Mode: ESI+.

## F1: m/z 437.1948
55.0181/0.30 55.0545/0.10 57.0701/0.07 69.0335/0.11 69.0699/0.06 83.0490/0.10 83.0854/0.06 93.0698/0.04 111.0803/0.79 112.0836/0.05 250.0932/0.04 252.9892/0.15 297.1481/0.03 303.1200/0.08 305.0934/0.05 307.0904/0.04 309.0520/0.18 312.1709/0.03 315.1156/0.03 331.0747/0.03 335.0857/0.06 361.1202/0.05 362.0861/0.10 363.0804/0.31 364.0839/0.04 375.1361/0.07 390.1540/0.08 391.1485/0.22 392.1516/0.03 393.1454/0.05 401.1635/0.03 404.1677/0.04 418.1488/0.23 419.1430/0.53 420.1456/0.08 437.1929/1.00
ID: Ion formula probably C24H30NaO6+. A better scan would help confirm this. tR 6.0 min.

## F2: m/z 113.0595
67.0542/0.03[C5H7+ (CH2O2 lost)] 68.0496/0.03 69.0335/0.65[C4H5O+ (C2H4O lost)] 69.0699/0.03[C5H9+ (CO2 lost)] 70.0287/0.06 70.0368/0.02 70.0651/0.03 71.0490/0.02 79.0541/0.04 95.0490/0.03[C6H7O+ (H2O lost)] 96.0079/0.04 96.0806/0.06 113.0595/1.00[C6H9O2+ precursor]
ID: Tentatively (Hydroxyethyl)methacrylate, C=C(C)C(=O)OCCO (C6H10O3, [M+H-H2O]+). tR 6.0 min.
Structure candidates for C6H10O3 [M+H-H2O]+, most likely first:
  (Hydroxyethyl)methacrylate, C=C(C)C(=O)OCCO: 67%
  not listed: 33%

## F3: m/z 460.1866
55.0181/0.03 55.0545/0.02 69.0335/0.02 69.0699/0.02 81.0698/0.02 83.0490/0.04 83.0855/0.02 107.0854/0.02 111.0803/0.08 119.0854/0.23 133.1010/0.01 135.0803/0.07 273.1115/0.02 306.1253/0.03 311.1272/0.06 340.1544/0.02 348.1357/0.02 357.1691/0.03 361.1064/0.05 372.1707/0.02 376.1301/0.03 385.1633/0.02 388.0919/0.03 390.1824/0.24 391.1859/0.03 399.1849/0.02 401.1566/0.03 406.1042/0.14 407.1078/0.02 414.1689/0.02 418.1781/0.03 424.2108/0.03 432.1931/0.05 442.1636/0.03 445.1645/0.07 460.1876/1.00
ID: Losses from the precursor: CO to 432.1931, HCl to 424.2108. Small ions: 135.0803 C9H11O+, 133.1010 C10H13+, 119.0854 C9H11+, 111.0803 C7H11O+, 107.0854 C8H11+, 83.0855 C6H11+, 83.0490 C5H7O+, 81.0698 C6H9+, 69.0699 C5H9+, 69.0335 C4H5O+, 55.0545 C4H7+, 55.0181 C3H3O+. tR 6.0 min.

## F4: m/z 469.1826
55.0181/0.10[C3H3O+] 55.0545/0.05[C4H7+] 69.0335/0.10[C4H5O+] 69.0698/0.03[C5H9+] 83.0490/0.10[C5H7O+] 83.0854/0.03[C6H11+] 111.0803/0.34[C7H11O+] 123.0801/0.03[C8H11O+] 165.0522/0.03[C7H10NaO3+] 217.1219/0.02[C14H17O2+] 219.0625/0.08[C10H12NaO4+] 277.1434/0.03[C16H21O4+] 281.0562/0.03 285.1124/0.06[C17H17O4+] 303.1217/0.02[C17H19O5+] 305.0569/0.04 313.1053/0.03 323.0673/0.09 323.1257/0.03[C18H20NaO4+] 331.1144/0.03[C16H20NaO6+] 337.1454/0.02 341.1738/0.10[C21H25O4+] 345.1318/0.03 363.0818/0.03 365.1381/0.02[C22H21O5+] 397.1634/0.05 401.1143/0.04 407.1246/0.07 419.1435/0.05 423.1770/0.35[C23H28NaO6+ (CH2O2 lost)] 424.1804/0.05 433.1404/0.06 437.1572/0.03[C23H26NaO7+ (CH4O lost)] 441.1865/0.03[C23H30NaO7+ (CO lost)] 451.1512/0.03 469.1823/1.00[C24H30NaO8+ precursor]
ID: Ion formula probably C24H30NaO8+. tR 6.0 min.

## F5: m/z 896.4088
69.0334/1.00[C4H5O+] 87.0439/0.07[C4H7O2+] 155.0699/0.58[C8H11O3+] 173.0805/0.06[C8H13O4+] 241.1065/0.11[C12H17O5+] 259.1171/0.08[C12H19O6+] 327.1429/0.03 345.1535/0.07[C16H25O8+] 431.1901/0.03
ID: Likely CC(O)CC(=O)OC(C)CC(=O)OC(C)CC(=O)OC(C)CC(=O)OC(C)CC(=O)OC(C)CC(=O)OC(C)CC(=O)OC(C)CC(=O)OC(C)CC(=O)OC(C)CC(=O)O (C40H62O21, [M+NH4]+). Class: Carboxylic acids and derivatives. tR 6.1 min.
Structure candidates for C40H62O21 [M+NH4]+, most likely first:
  CC(O)CC(=O)OC(C)CC(=O)OC(C)CC(=O)OC(C)CC(=O)OC(C)CC(=O)OC(C)CC(=O)OC(C)CC(=O)OC(C)CC(=O)OC(C)CC(=O)OC(C)CC(=O)O: 74%
  not listed: 26%

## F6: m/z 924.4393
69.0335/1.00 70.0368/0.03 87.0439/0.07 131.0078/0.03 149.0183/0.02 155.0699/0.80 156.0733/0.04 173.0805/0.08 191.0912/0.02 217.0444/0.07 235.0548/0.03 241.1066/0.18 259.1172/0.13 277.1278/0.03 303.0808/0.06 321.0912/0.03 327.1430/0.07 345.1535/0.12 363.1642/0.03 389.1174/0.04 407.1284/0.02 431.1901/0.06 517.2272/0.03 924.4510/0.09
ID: Small ions: 155.0699 C8H11O3+, 87.0439 C4H7O2+, 69.0335 C4H5O+. tR 6.1 min.

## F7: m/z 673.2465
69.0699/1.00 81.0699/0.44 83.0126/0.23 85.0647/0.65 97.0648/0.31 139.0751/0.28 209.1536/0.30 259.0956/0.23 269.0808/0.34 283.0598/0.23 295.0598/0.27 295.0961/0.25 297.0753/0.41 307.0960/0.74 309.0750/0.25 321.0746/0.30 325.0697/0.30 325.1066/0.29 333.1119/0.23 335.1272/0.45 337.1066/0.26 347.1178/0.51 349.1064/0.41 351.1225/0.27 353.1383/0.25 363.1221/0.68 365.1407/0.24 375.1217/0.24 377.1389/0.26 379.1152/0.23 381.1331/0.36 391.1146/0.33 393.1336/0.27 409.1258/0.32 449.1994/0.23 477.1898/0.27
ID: Small ions: 97.0648 C6H9O+, 85.0647 C5H9O+, 83.0126 C4H3O2+, 81.0699 C6H9+, 69.0699 C5H9+. Formula candidates: C34H41O14+ (score 0.39, explains 96%). tR 6.1 min.

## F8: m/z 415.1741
55.0181/0.06[C3H3O+] 55.0545/0.05[C4H7+] 58.0653/0.04 69.0335/0.04[C4H5O+] 69.0699/0.06[C5H9+] 83.0490/0.08[C5H7O+] 95.0854/0.03 107.0854/0.04[C8H11+] 111.0803/0.15[C7H11O+] 119.0854/0.80[C9H11+] 120.0887/0.04 121.1010/0.04[C9H13+] 125.0960/0.04[C8H13O+] 133.0647/0.04[C9H9O+] 157.1010/0.05[C12H13+] 159.1165/0.03[C12H15+] 200.0917/0.05 214.1071/0.04 220.1693/0.16 253.1947/0.13[C19H25+] 269.1172/0.03 271.2054/0.23 273.1116/0.03 285.1115/0.07[C17H17O4+] 286.1150/0.10 297.1119/0.04[C18H17O4+] 327.1582/0.09[C20H23O4+ (C3H4O3 lost)] 331.1169/0.05[C18H19O6+ (C5H8O lost)] 341.1372/0.03 342.1410/0.07 343.1471/0.04 359.1123/0.04[C19H19O7+ (C4H8 lost)] 371.1431/0.07 397.1638/0.04[C23H25O6+ (H2O lost)] 398.2685/0.05 415.1747/1.00[C23H27O7+ precursor]
ID: C23H27O7+; most likely C23H26O7 as [M+H]+. No structure assigned. tR 6.1 min.

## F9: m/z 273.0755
57.0701/0.02 62.0602/0.05 69.0699/0.01 71.0855/0.02 81.0699/0.01 85.1011/0.01 199.0391/0.01[C12H7O3+ (C3H6O2 lost)] 199.0753/0.01[C13H11O2+ (C2H2O3 lost)] 205.0488/0.01[C11H9O4+ (C4H4O lost)] 213.0545/0.01[C13H9O3+ (C2H4O2 lost)] 217.0492/0.08[C12H9O4+ (C3H4O lost)] 218.0532/0.01 227.0700/0.01[C14H11O3+ (CH2O2 lost)] 231.0648/0.03[C13H11O4+ (C2H2O lost)] 241.0490/0.01[C14H9O4+ (CH4O lost)] 244.0730/0.01[C14H12O4+•] 244.1324/0.01 245.0802/0.01[C14H13O4+ (CO lost)] 245.1168/0.01 255.0650/0.01[C15H11O4+ (H2O lost)] 255.1009/0.01 258.0521/0.01[C14H10O5+•] 273.0757/1.00[C15H13O5+ precursor]
ID: Ion formula probably C15H13O5+. A better scan would help confirm this. tR 6.1 min.

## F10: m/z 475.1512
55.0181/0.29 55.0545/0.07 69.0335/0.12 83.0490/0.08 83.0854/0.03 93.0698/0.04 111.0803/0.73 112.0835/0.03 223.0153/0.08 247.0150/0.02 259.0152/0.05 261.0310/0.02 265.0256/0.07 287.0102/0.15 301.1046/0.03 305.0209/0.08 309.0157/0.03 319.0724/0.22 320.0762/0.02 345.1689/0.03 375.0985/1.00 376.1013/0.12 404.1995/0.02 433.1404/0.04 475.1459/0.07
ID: Small ions: 111.0803 C7H11O+, 83.0490 C5H7O+, 69.0335 C4H5O+, 55.0545 C4H7+, 55.0181 C3H3O+. Formula candidates: C24H28O8P+ (score 0.28, explains 92%). tR 6.1 min.

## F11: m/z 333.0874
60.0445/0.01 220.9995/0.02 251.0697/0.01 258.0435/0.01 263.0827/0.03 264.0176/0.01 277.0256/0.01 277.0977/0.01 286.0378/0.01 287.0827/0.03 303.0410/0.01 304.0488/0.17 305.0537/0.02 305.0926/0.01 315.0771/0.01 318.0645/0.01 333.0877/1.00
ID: Likely metal adduct ion. tR 6.2 min.

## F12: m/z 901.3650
195.0624/0.53[C8H12NaO4+] 196.0658/0.04 213.0730/0.10[C8H14NaO5+] 281.0989/1.00[C12H18NaO6+] 282.1023/0.10 299.1089/0.13[C12H20NaO7+] 367.1352/0.60[C16H24NaO8+] 368.1387/0.08 385.1459/0.11[C16H26NaO9+] 453.1719/0.37[C20H30NaO10+] 454.1755/0.07 471.1823/0.12[C20H32NaO11+] 539.2090/0.22[C24H36NaO12+] 540.2124/0.05 557.2189/0.10[C24H38NaO13+] 625.2444/0.12[C28H42NaO14+] 626.2470/0.03 643.2548/0.06[C28H44NaO15+] 711.2805/0.07[C32H48NaO16+] 729.2911/0.04 797.3162/0.04 815.3276/0.03 901.3638/0.90[C40H62NaO21+ precursor]
ID: Likely CC(O)CC(=O)OC(C)CC(=O)OC(C)CC(=O)OC(C)CC(=O)OC(C)CC(=O)OC(C)CC(=O)OC(C)CC(=O)OC(C)CC(=O)OC(C)CC(=O)OC(C)CC(=O)O (C40H62O21, [M+Na]+). Class: Carboxylic acids and derivatives. tR 6.2 min.
Structure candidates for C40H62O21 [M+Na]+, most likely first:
  CC(O)CC(=O)OC(C)CC(=O)OC(C)CC(=O)OC(C)CC(=O)OC(C)CC(=O)OC(C)CC(=O)OC(C)CC(=O)OC(C)CC(=O)OC(C)CC(=O)OC(C)CC(=O)O: 77%
  not listed: 23%

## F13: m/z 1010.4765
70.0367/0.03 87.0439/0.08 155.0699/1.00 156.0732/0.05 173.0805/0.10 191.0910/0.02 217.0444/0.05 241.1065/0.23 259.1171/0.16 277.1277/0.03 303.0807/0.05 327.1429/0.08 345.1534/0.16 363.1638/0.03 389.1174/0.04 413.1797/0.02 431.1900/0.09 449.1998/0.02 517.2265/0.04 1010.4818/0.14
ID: Small ions: 155.0699 C8H11O3+, 87.0439 C4H7O2+. tR 6.3 min.

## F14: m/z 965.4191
69.0334/1.00[C4H5O+] 87.0439/0.06[C4H7O2+] 155.0699/0.61[C8H11O3+] 173.0805/0.05[C8H13O4+] 241.1066/0.10[C12H17O5+] 259.1171/0.06[C12H19O6+] 327.1429/0.03 345.1536/0.05[C16H25O8+]
ID: Ion formula probably C44H69O23+. tR 6.3 min.

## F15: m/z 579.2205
67.0543/0.14[C5H7+] 69.0699/0.53[C5H9+] 81.0698/0.51[C6H9+] 85.0646/0.30[C5H9O+] 99.0803/0.26[C6H11O+] 139.0751/0.21[C8H11O2+] 175.0751/0.11[C11H11O2+] 203.0700/0.11[C12H11O3+] 205.0492/0.16[C11H9O4+] 213.0906/0.16[C14H13O2+] 215.1062/0.13[C14H15O2+] 217.0851/0.13[C13H13O3+] 231.1011/0.28[C14H15O3+] 243.1011/0.13[C15H15O3+] 259.0961/1.00[C15H15O4+] 260.1030/0.29[C15H16O4+•] 261.1115/0.23[C15H17O4+] 361.1427/0.20[C23H21O4+] 363.1219/0.15[C22H19O5+] 375.1213/0.13[C23H19O5+] 377.1379/0.20[C23H21O5+] 379.1163/0.18[C22H19O6+] 389.1375/0.18[C24H21O5+] 405.1317/0.30[C24H21O6+] 423.1433/0.23[C24H23O7+] 431.1945/0.11 455.1848/0.12[C29H27O5+] 463.2102/0.13[C28H31O6+] 473.1950/0.39[C29H29O6+] 483.1757/0.14 491.2055/0.54[C29H31O7+ (C3H4O3 lost)] 501.1901/0.37[C30H29O7+ (C2H6O3 lost)] 519.2007/0.72[C30H31O8+ (C2H4O2 lost)] 520.2044/0.13 537.2114/0.53[C30H33O9+ (C2H2O lost)] 579.2217/0.41[C32H35O10+ precursor]
ID: C32H35O10+; most likely C32H34O10 as [M+H]+. No structure assigned. tR 6.3 min.

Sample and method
Sample origin: Alternaria
Acquired on: Q Exactive
Preparation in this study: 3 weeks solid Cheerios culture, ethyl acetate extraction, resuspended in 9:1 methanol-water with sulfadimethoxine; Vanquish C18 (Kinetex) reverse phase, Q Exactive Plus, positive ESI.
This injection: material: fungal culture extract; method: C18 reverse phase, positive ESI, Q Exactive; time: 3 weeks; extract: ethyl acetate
Data set: Chemical and Genetic Fungal Diversity
